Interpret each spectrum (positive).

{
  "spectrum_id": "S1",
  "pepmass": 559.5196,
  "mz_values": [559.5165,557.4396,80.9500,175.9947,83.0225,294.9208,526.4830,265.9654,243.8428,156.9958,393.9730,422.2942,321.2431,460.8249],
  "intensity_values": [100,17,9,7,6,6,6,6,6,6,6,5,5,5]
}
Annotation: Ion formula probably C34H68N2NaO2+. Another ion of the same compound would help confirm this. RT 362 s.

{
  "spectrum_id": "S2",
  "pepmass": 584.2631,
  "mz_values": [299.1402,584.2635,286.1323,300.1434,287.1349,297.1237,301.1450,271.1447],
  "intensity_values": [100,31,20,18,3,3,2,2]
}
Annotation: Candidate ion formulas, none certain: C28H43NO10P+ 0.09. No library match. RT 345 s.

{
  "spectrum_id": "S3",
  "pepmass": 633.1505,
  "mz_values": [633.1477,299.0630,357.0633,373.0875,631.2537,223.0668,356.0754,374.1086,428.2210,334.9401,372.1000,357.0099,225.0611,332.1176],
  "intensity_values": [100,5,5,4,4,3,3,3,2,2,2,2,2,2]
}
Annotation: Ion formula probably C27H30NaO16+. Another ion of the same compound would help confirm this. Confidence 0.73. RT 345 s.
Peaks:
  m/z 225.0611 C7H13O8+
  m/z 299.0630 C9H15O11+
  m/z 633.1477 precursor

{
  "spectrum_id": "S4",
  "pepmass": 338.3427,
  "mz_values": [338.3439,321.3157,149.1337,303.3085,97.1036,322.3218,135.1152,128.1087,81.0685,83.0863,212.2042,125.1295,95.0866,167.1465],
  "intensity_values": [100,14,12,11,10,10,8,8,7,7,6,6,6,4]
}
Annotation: Likely formula C22H43NO ([M+H]+, ion C22H44NO+). Confidence 0.76. RT 355 s.
Peaks:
  m/z 81.0685 C6H9+
  m/z 83.0863 C6H11+
  m/z 95.0866 C7H11+
  m/z 128.1087 C7H14NO+
  m/z 135.1152 C10H15+
  m/z 149.1337 C11H17+
  m/z 321.3157 C22H41O+ (loss of NH3)
  m/z 338.3439 precursor

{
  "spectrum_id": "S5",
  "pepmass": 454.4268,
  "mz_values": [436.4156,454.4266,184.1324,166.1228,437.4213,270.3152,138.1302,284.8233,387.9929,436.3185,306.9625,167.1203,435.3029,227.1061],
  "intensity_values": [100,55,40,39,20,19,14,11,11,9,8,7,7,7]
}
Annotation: Ion formula C28H56NO3+; adduct and structure open. This scan alone may not settle the call. Confidence 0.95. RT 352 s.
Peaks:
  m/z 166.1228 C10H16NO+
  m/z 184.1324 C10H18NO2+
  m/z 270.3152 C18H40N+
  m/z 436.4156 C28H54NO2+ (loss of H2O)
  m/z 454.4266 precursor

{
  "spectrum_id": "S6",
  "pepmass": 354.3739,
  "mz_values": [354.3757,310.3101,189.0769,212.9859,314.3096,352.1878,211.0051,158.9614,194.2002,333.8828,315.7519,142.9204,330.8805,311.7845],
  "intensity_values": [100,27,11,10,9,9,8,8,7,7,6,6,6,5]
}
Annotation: Ion formula probably C23H48NO+. This scan alone may not settle the call. RT 369 s.

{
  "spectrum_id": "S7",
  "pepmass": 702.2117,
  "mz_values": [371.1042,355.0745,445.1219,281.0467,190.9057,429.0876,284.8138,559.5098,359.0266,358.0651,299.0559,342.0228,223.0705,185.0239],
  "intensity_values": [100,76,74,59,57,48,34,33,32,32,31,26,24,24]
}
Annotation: Likely siloxane background ion. This scan alone may not settle the call. Confidence 0.93. RT 363 s.

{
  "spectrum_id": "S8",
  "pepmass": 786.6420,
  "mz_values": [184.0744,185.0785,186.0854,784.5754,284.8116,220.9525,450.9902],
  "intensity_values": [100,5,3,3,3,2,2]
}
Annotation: Ion formula probably C45H89NO7P+. This scan alone may not settle the call. Confidence 0.71. RT 368 s.

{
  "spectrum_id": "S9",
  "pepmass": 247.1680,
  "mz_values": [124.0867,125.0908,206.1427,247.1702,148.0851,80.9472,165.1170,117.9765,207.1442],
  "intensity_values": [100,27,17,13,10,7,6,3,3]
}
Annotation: Ion formula probably C12H19N6+. This scan alone may not settle the call. Confidence 0.90. RT 361 s.
Peaks:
  m/z 124.0867 C6H10N3+
  m/z 148.0851 C8H10N3+ (loss of C4H9N3)

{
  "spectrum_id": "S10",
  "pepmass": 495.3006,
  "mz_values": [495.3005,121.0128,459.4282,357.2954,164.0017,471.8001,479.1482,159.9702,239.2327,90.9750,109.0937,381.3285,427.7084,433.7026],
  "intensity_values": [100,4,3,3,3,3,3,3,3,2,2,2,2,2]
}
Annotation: Ion formula C29H45NaO3P+; adduct and structure open. Another ion of the same compound would help confirm this. RT 354 s.

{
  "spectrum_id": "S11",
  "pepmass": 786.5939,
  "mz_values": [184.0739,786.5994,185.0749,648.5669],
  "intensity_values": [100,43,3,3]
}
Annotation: Ion formula probably C44H85NO8P+. Confidence 0.76. RT 341 s.

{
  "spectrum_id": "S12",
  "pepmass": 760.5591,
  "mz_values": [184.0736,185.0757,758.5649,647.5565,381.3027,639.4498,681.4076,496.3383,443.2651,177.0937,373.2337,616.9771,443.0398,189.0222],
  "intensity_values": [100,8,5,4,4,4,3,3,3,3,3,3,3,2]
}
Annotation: Ion formula probably C40H79N3O8P+. Confidence 0.70. RT 339 s.
Chance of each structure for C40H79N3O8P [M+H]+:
  CCCCCCCCCCCCCCCC(=O)OCC(COP(=O)(O)OCC[N+](C)(C)C)OC(=O)CCCCCCCCCCC1(CCCC)N=N1, p=0.13
  CCCCCCCCCCCCCC(=O)OCC(COP(=O)(O)OCC[N+](C)(C)C)OC(=O)CCCCC1(CCCCCCCCCCCC)N=N1, p=0.06
  CCCCCCCCCCCCCCCC(=O)OCC(COP(=O)(O)OCC[N+](C)(C)C)OC(=O)CCCCC1(CCCCCCCCCC)N=N1, p=0.05
  CCCCCCCCCCCCCC(=O)OCC(COP(=O)(O)OCC[N+](C)(C)C)OC(=O)CCCCCCCCCCCCC1(CCCC)N=N1, p=0.05
  something else, p=0.71

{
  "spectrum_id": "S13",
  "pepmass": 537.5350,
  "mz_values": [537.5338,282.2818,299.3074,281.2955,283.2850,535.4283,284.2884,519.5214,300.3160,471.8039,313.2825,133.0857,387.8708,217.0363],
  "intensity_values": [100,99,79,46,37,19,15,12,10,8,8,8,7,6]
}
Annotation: Ion formula probably C34H69N2O2+. Likely class: Fatty Acyls. Confidence 0.63. RT 362 s.
Peaks:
  m/z 281.2955 C18H37N2+
  m/z 282.2818 C18H36NO+
  m/z 299.3074 C18H39N2O+
  m/z 313.2825 C18H37N2O2+
  m/z 519.5214 C34H67N2O+ (loss of H2O)
  m/z 537.5338 precursor
Chance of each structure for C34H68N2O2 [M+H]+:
  N-[2-(hexadecanoylamino)ethyl]hexadecanamide, CCCCCCCCCCCCCCCC(=O)NCCNC(=O)CCCCCCCCCCCCCCC, p=0.23
  2-hexyl-N-[2-(2-hexyldecanoylamino)ethyl]decanamide, CCCCCCCCC(CCCCCC)C(=O)NCCNC(=O)C(CCCCCC)CCCCCCCC, p=0.05
  something else, p=0.72

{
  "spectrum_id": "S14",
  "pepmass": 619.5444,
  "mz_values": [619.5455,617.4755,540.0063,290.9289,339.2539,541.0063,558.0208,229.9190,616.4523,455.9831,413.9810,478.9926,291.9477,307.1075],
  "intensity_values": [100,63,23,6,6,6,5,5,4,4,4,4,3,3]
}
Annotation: Likely inorganic or metal-containing ion. This scan alone may not settle the call. Confidence 0.75. RT 346 s.

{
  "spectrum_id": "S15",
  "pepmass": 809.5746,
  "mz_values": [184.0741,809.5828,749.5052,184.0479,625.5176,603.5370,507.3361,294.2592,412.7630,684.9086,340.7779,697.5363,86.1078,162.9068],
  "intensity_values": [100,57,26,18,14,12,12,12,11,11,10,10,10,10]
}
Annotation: Ion formula probably C45H82N2O8P+. RT 358 s.
Peaks:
  m/z 749.5052 C43H74O8P+ (loss of C2H8N2)
  m/z 809.5828 precursor

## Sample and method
Sample origin: Homo sapiens
Instrument: maXis
Study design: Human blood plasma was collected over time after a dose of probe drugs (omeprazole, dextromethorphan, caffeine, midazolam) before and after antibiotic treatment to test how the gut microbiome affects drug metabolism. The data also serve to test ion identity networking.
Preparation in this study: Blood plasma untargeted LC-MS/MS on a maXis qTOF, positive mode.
Run details: treatment: probe drugs (omeprazole, dextromethorphan, caffeine, midazolam); material: blood plasma; clinical group: before antibiotics; method: LC-MS/MS positive mode maXis; time: 360 min after dosing
Title: INN - Drug Metabolism Blood
Keywords: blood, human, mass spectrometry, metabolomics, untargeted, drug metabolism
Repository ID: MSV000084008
